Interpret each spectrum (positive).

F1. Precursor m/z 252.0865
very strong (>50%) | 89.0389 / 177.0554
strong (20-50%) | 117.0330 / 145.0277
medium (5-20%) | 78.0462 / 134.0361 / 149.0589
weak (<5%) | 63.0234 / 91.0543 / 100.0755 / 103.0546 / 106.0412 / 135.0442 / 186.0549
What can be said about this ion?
Fragments with one fitting formula: 117.0330 C8H5O+, 89.0389 C7H5+. Eluted at 431 s.

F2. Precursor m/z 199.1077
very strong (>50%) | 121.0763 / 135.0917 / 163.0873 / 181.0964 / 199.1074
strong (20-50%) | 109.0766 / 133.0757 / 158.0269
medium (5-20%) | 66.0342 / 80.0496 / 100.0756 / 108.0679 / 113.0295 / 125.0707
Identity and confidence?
Fragments with one fitting formula: 135.0917 C8H11N2+, 133.0757 C8H9N2+, 125.0707 C6H9N2O+, 121.0763 C7H9N2+, 100.0756 C5H10NO+, 80.0496 C5H6N+, 66.0342 C4H4N+. Eluted at 431 s.

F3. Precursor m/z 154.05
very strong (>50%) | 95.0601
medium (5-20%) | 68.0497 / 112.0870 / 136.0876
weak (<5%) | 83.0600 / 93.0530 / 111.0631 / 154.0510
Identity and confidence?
Fragments with one fitting formula: 68.0497 C4H6N+. Eluted at 431 s.

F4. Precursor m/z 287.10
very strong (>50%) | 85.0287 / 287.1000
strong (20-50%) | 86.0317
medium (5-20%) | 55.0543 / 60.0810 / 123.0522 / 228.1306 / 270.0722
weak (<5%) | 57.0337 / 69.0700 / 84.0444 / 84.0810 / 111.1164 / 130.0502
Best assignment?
Fragments with one fitting formula: 85.0287 C4H5O2+, 60.0810 C3H10N+, 55.0543 C4H7+. Eluted at 431 s.

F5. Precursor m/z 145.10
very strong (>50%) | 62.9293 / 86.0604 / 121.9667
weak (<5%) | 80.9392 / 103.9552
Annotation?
Reads as inorganic or metal-containing ion. Eluted at 432 s.

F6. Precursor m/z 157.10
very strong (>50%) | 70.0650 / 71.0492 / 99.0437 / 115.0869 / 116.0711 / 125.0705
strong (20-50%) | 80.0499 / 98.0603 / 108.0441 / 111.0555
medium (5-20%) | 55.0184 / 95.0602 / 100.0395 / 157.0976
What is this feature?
Unassigned. Eluted at 432 s.

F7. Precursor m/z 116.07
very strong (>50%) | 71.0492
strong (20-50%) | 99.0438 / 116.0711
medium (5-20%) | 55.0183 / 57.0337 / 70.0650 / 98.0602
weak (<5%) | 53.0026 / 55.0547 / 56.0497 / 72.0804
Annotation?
Fragments with one fitting formula: 99.0438 C5H7O2+, 98.0602 C5H8NO+, 71.0492 C4H7O+, 70.0650 C4H8N+, 57.0337 C3H5O+, 55.0183 C3H3O+. Eluted at 432 s.

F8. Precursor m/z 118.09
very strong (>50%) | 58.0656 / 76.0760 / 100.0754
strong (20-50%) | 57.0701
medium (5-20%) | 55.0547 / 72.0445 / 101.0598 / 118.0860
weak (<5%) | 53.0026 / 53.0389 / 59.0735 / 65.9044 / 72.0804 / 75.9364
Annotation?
Unassigned. Eluted at 432 s.

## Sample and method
Source: Homo sapiens
Instrument: Q Exactive
Study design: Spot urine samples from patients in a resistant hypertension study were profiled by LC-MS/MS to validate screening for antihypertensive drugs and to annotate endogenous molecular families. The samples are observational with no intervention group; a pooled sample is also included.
Material: urine
Method: pHILIC, Q Exactive, positive mode MS/MS
Smoking: ExSmoker
Extract: chloroform/methanol/water (1:3:1)
Clinical group: resistant hypertension patients
Project: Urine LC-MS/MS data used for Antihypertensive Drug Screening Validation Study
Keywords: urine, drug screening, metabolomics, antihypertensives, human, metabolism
